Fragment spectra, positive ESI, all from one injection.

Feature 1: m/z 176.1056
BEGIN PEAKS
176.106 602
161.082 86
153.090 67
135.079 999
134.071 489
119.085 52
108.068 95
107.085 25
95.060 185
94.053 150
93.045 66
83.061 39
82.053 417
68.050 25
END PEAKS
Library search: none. No confident formula. Small ions: 119.085 C9H11+. Observed at 6.1 min.

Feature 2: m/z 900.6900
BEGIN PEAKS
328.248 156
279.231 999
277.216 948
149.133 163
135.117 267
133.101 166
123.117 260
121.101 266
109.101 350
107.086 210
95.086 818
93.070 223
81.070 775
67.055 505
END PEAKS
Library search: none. No confident formula. Small ions: 149.133 C11H17+, 133.101 C10H13+, 123.117 C9H15+, 109.101 C8H13+, 107.086 C8H11+, 95.086 C7H11+, 93.070 C7H9+, 81.070 C6H9+, 67.055 C5H7+. Observed at 6.2 min.

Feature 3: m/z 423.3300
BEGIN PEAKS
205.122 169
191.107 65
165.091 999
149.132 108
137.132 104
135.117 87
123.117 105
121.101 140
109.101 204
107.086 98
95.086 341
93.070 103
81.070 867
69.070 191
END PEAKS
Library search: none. Ranked ion formulas (unconfirmed): C22H47O7+, score 0.56. Top candidate: [M+H]+ of C22H46O7. Under C22H47O7+: fragment formulas: 205.122 C13H17O2+, 191.107 C12H15O2+, 165.091 C10H13O2+, 149.132 C11H17+, 137.132 C10H17+, 123.117 C9H15+, 109.101 C8H13+, 107.086 C8H11+, 95.086 C7H11+, 93.070 C7H9+, 81.070 C6H9+, 69.070 C5H9+. Observed at 6.2 min.

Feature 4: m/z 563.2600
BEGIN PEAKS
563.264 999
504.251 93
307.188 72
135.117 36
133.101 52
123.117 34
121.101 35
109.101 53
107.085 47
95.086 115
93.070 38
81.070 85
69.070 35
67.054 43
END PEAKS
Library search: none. No confident formula. Small ions: 133.101 C10H13+, 123.117 C9H15+, 109.101 C8H13+, 107.085 C8H11+, 95.086 C7H11+, 93.070 C7H9+, 81.070 C6H9+, 69.070 C5H9+, 67.054 C5H7+. Observed at 6.2 min.

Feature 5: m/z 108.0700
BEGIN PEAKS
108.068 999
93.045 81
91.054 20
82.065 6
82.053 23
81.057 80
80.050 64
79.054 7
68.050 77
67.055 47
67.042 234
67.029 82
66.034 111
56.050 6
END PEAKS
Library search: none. No confident formula. Small ions: 80.050 C5H6N+, 68.050 C4H6N+, 67.055 C5H7+, 67.029 C3H3N2+, 66.034 C4H4N+. Observed at 6.2 min.

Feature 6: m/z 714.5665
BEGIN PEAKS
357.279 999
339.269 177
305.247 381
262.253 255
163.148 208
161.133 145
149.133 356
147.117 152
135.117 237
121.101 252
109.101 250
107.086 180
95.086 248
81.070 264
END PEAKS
Ion formula probably C37H80NO11+. A better scan would help confirm this. Observed at 6.2 min.
Peak formulas, by exact mass: 81.070 C6H9+ | 95.086 C7H11+ | 107.086 C8H11+ | 109.101 C8H13+ | 147.117 C11H15+ | 149.133 C11H17+ | 161.133 C12H17+ | 163.148 C12H19+ | 262.253 C18H32N+ | 305.247 C20H33O2+ | 339.269 C24H35O+ | 357.279 C24H37O2+

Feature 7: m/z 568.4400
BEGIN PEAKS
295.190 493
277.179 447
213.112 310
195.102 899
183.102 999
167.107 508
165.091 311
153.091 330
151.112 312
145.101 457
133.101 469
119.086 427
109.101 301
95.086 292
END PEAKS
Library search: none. Ranked ion formulas (unconfirmed): C29H62NO9+, score 0.31. Small ions: 145.101 C11H13+, 133.101 C10H13+, 119.086 C9H11+, 109.101 C8H13+, 95.086 C7H11+. Observed at 6.2 min.

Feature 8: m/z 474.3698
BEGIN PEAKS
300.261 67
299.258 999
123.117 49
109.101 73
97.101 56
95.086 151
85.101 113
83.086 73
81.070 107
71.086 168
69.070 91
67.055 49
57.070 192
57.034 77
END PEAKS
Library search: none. Ranked ion formulas (unconfirmed): C26H53NO4P+, score 0.25. Small ions: 109.101 C8H13+, 97.101 C7H13+, 95.086 C7H11+, 85.101 C6H13+, 83.086 C6H11+, 81.070 C6H9+, 71.086 C5H11+, 69.070 C5H9+, 57.070 C4H9+, 57.034 C3H5O+. Observed at 6.2 min.

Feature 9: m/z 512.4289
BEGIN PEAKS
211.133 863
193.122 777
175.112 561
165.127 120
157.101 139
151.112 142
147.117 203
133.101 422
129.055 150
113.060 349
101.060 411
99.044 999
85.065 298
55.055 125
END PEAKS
Likely formula C30H54O5 ([M+NH4]+, ion C30H58NO5+). Observed at 6.3 min.
Peak formulas, by exact mass: 55.055 C4H7+ | 85.065 C5H9O+ | 99.044 C5H7O2+ | 101.060 C5H9O2+ | 113.060 C6H9O2+ | 129.055 C6H9O3+ | 133.101 C10H13+ | 147.117 C11H15+ | 151.112 C10H15O+ | 157.101 C12H13+ | 165.127 C11H17O+ | 175.112 C12H15O+ | 193.122 C12H17O2+ | 211.133 C12H19O3+

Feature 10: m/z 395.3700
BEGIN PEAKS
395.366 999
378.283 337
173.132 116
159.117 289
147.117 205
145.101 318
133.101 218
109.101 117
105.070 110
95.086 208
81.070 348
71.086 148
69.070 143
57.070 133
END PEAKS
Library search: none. No confident formula. Small ions: 159.117 C12H15+, 147.117 C11H15+, 145.101 C11H13+, 133.101 C10H13+, 109.101 C8H13+, 105.070 C8H9+, 95.086 C7H11+, 81.070 C6H9+, 71.086 C5H11+, 69.070 C5H9+, 57.070 C4H9+. Observed at 6.3 min.

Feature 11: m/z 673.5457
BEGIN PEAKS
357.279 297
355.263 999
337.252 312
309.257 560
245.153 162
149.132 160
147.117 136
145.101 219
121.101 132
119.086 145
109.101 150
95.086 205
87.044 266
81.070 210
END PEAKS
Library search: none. No confident formula. Small ions: 149.132 C11H17+, 147.117 C11H15+, 145.101 C11H13+, 119.086 C9H11+, 109.101 C8H13+, 95.086 C7H11+, 87.044 C4H7O2+, 81.070 C6H9+. Observed at 6.3 min.

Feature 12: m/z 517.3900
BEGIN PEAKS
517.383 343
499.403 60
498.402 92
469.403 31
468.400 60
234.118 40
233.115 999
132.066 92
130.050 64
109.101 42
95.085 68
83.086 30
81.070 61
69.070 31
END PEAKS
Ion formula probably C30H54NaO5+. Observed at 6.3 min.
Peak formulas, by exact mass: 81.070 C6H9+ | 95.085 C7H11+ | 109.101 C8H13+ | 233.115 C12H18NaO3+ | 517.383 C30H54NaO5+ (precursor)

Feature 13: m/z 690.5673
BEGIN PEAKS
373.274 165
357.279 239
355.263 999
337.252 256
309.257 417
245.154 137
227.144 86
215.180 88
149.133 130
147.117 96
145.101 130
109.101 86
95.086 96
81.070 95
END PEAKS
Likely formula C42H72O6 ([M+NH4]+, ion C42H76NO6+). Likely class: Steroids and steroid derivatives. Observed at 6.3 min.
Candidates for C42H72O6 [M+NH4]+, with the chance of each: CCCCCCCCC=CCCCCCCCC(=O)OC1CCC2(C)C(C1)CC(O)C1C2CC(O)C2(C)C(C(C)CCC(=O)O)CCC12 0.12 | CCCCCCC(O)CCCCCCCCCCC(=O)OC1CCC2(C)C(CCC3C2CC(=O)C2(C)C(C(C)CCC(=O)O)CCC32)C1 (in silico) 0.05 | none of these 0.83
Peak formulas, by exact mass: 81.070 C6H9+ | 95.086 C7H11+ | 109.101 C8H13+ | 145.101 C11H13+ | 147.117 C11H15+ | 149.133 C11H17+ | 215.180 C16H23+ | 227.144 C16H19O+ | 245.154 C16H21O2+ | 309.257 C23H33+ | 337.252 C24H33O+ | 355.263 C24H35O2+ | 357.279 C24H37O2+ | 373.274 C24H37O3+

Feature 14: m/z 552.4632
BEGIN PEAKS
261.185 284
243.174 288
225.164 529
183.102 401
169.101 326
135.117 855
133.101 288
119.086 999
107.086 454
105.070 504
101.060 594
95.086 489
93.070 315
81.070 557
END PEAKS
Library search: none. Ranked ion formulas (unconfirmed): C33H62NO5+, score 0.60. Under C33H62NO5+: peaks explained: 261.185 C17H25O2+, 243.174 C17H23O+, 225.164 C17H21+, 183.102 C10H15O3+, 169.101 C13H13+, 133.101 C10H13+, 119.086 C9H11+, 107.086 C8H11+, 105.070 C8H9+, 101.060 C5H9O2+, 95.086 C7H11+, 93.070 C7H9+, 81.070 C6H9+. Observed at 6.3 min.

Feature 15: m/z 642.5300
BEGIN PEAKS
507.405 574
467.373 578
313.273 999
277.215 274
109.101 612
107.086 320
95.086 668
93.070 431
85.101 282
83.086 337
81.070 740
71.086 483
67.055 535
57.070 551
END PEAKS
Ion formula probably C37H72NO7+. Observed at 6.3 min.
Peak formulas, by exact mass: 57.070 C4H9+ | 67.055 C5H7+ | 71.086 C5H11+ | 81.070 C6H9+ | 83.086 C6H11+ | 85.101 C6H13+ | 93.070 C7H9+ | 95.086 C7H11+ | 107.086 C8H11+ | 109.101 C8H13+ | 277.215 C18H29O2+ | 313.273 C19H37O3+ | 467.373 C28H51O5+

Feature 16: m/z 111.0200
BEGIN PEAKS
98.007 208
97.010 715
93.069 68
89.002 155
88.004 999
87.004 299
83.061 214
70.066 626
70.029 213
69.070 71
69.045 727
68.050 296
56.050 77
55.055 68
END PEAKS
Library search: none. No confident formula. Observed at 6.3 min.

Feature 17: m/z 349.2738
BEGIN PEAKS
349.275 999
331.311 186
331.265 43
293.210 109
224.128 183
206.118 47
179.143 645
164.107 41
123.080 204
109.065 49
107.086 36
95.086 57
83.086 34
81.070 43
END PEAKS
Tentatively 12,15-Epoxy-13,14-dimethyleicosa-10,12,14-trienoic acid, CCCCCc1oc(C=CCCCCCCCCC(=O)O)c(C)c1C or a related isomer (C22H36O3, [M+H]+). Observed at 6.3 min.
Candidates for C22H36O3 [M+H]+, with the chance of each: 12,15-Epoxy-13,14-dimethyleicosa-10,12,14-trienoic acid, CCCCCc1oc(C=CCCCCCCCCC(=O)O)c(C)c1C 0.27 | none of these 0.73
Peak formulas, by exact mass: 81.070 C6H9+ | 83.086 C6H11+ | 95.086 C7H11+ | 107.086 C8H11+ | 109.065 C7H9O+ | 123.080 C8H11O+ | 179.143 C12H19O+ | 293.210 C18H29O3+ | 331.265 C22H35O2+ | 349.275 C22H37O3+ (precursor)

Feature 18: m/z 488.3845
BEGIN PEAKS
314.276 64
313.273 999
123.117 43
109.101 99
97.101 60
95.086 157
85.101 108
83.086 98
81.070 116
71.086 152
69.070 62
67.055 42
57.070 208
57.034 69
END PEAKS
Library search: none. Ranked ion formulas (unconfirmed): C27H55NO4P+, score 0.19; C29H50N3O3+, score 0.17. Small ions: 109.101 C8H13+, 97.101 C7H13+, 95.086 C7H11+, 85.101 C6H13+, 83.086 C6H11+, 81.070 C6H9+, 71.086 C5H11+, 69.070 C5H9+, 57.070 C4H9+, 57.034 C3H5O+. Observed at 6.4 min.

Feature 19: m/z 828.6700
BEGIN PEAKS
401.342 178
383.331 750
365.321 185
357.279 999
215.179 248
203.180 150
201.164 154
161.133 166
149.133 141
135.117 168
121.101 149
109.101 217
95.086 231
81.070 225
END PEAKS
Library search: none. No confident formula. Small ions: 161.133 C12H17+, 149.133 C11H17+, 109.101 C8H13+, 95.086 C7H11+, 81.070 C6H9+. Observed at 6.4 min.

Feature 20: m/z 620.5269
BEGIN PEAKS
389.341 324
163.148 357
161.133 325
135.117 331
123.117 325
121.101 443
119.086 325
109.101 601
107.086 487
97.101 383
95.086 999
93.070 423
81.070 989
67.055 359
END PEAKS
Ion formula probably C38H70NO5+. Observed at 6.4 min.
Peak formulas, by exact mass: 67.055 C5H7+ | 81.070 C6H9+ | 93.070 C7H9+ | 95.086 C7H11+ | 97.101 C7H13+ | 107.086 C8H11+ | 109.101 C8H13+ | 119.086 C9H11+ | 123.117 C9H15+ | 161.133 C12H17+ | 163.148 C12H19+ | 389.341 C26H45O2+

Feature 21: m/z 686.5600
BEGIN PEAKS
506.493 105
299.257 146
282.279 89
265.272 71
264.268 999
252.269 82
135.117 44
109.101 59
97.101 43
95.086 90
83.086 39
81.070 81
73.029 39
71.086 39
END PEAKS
Likely formula C39H75NO8 ([M+H]+, ion C39H76NO8+). Likely class: Sphingolipids. Observed at 6.4 min.
Peak formulas, by exact mass: 81.070 C6H9+ | 95.086 C7H11+ | 97.101 C7H13+ | 109.101 C8H13+ | 252.269 C17H34N+ | 264.268 C18H34N+ | 282.279 C18H36NO+ | 299.257 C18H35O3+ | 506.493 C33H64NO2+

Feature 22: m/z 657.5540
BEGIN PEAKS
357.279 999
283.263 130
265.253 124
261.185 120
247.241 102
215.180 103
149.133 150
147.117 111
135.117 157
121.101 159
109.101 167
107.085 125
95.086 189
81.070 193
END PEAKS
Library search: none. No confident formula. Small ions: 149.133 C11H17+, 147.117 C11H15+, 109.101 C8H13+, 107.085 C8H11+, 95.086 C7H11+, 81.070 C6H9+. Observed at 6.4 min.

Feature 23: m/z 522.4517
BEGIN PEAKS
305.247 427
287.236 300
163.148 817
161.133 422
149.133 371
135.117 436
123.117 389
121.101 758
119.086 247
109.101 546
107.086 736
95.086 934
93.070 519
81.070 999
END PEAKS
Tentatively the lipid Cer 30:0;O3 (C30H61NO4, [M+Na]+). This ion alone may not settle the call. Observed at 6.4 min.
Peak formulas, by exact mass: 81.070 C6H9+ | 93.070 C7H9+ | 95.086 C7H11+ | 107.086 C8H11+ | 109.101 C8H13+ | 119.086 C9H11+ | 123.117 C9H15+ | 149.133 C11H17+ | 161.133 C12H17+ | 163.148 C12H19+ | 305.247 C18H34NaO2+

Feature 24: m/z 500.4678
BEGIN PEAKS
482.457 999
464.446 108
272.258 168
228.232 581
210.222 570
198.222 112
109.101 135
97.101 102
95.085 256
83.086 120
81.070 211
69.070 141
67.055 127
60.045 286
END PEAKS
Probably Cer 30:0;O3, C30H61NO4, as [M+H]+. Observed at 6.5 min.
Peak formulas, by exact mass: 60.045 C2H6NO+ | 67.055 C5H7+ | 69.070 C5H9+ | 81.070 C6H9+ | 83.086 C6H11+ | 95.085 C7H11+ | 97.101 C7H13+ | 109.101 C8H13+ | 198.222 C13H28N+ | 210.222 C14H28N+ | 228.232 C14H30NO+ | 272.258 C16H34NO2+ | 464.446 C30H58NO2+ | 482.457 C30H60NO3+

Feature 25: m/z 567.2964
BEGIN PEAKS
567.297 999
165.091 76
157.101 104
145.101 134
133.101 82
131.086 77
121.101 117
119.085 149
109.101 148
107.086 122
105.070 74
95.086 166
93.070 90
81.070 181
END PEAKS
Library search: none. Ranked ion formulas (unconfirmed): C33H43O8+, score 0.27. Small ions: 157.101 C12H13+, 145.101 C11H13+, 133.101 C10H13+, 131.086 C10H11+, 119.085 C9H11+, 109.101 C8H13+, 107.086 C8H11+, 105.070 C8H9+, 95.086 C7H11+, 93.070 C7H9+, 81.070 C6H9+. Observed at 6.5 min.

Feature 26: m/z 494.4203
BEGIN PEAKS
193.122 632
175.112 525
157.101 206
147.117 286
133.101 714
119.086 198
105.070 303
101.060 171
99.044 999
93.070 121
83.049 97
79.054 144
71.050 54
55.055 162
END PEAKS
Likely formula C30H52O4 ([M+NH4]+, ion C30H56NO4+). Observed at 6.5 min.
Peak formulas, by exact mass: 55.055 C4H7+ | 71.050 C4H7O+ | 79.054 C6H7+ | 83.049 C5H7O+ | 93.070 C7H9+ | 99.044 C5H7O2+ | 101.060 C5H9O2+ | 105.070 C8H9+ | 119.086 C9H11+ | 133.101 C10H13+ | 147.117 C11H15+ | 157.101 C12H13+ | 175.112 C12H15O+ | 193.122 C12H17O2+

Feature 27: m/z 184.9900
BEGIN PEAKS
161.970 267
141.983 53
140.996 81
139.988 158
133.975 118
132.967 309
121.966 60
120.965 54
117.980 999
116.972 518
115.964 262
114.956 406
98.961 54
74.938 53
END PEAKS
Likely inorganic or metal-containing ion. Observed at 6.5 min.

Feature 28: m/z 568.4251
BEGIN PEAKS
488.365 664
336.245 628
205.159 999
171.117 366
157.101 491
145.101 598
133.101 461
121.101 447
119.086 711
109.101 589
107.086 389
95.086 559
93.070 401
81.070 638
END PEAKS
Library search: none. No confident formula. Small ions: 171.117 C13H15+, 157.101 C12H13+, 145.101 C11H13+, 133.101 C10H13+, 119.086 C9H11+, 109.101 C8H13+, 107.086 C8H11+, 95.086 C7H11+, 93.070 C7H9+, 81.070 C6H9+. Observed at 6.5 min.

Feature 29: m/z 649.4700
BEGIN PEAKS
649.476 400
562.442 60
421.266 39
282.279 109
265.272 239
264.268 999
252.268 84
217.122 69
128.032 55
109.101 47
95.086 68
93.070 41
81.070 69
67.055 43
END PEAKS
Ion formula probably C35H66N2NaO7+. This spectrum alone may not be enough to confirm it. Observed at 6.5 min.
Candidates for C35H66N2O7 [M+Na]+, with the chance of each: CCCCCCCCCCCCCCC(=O)OC(CCCCCCC)CCCCCCC(=O)NCC(=O)NC(CO)C(=O)O 0.07 | CC(C)CCCCCCCCCCCC(=O)OC(CCCCCCCCCC(C)C)CC(=O)NCC(=O)NC(CO)C(=O)O (in silico) 0.07 | NAGlySer 14:0/16:0, CCCCCCCCCCCCCC(=O)OC(CCCCCCCC)CCCCCCC(=O)NCC(=O)NC(CO)C(=O)O 0.03 | none of these 0.83
Peak formulas, by exact mass: 67.055 C5H7+ | 81.070 C6H9+ | 93.070 C7H9+ | 95.086 C7H11+ | 109.101 C8H13+ | 128.032 C3H7NNaO3+ | 217.122 C14H17O2+ | 252.268 C17H34N+ | 282.279 C18H36NO+ | 562.442 C32H61NNaO5+ | 649.476 C35H66N2NaO7+ (precursor)

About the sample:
Organism or sample type: Homo sapiens
Instrument: Q Exactive
Study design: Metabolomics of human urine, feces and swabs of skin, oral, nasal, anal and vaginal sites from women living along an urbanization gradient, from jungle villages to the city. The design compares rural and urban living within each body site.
Run details: material: feces; extract: ethanol-water (9:1); clinical group: healthy; method: C18 positive ESI, Q Exactive
Data set: Amerindians UrbanizationGradient
Tags: feces, urine, skin, urban
Accession: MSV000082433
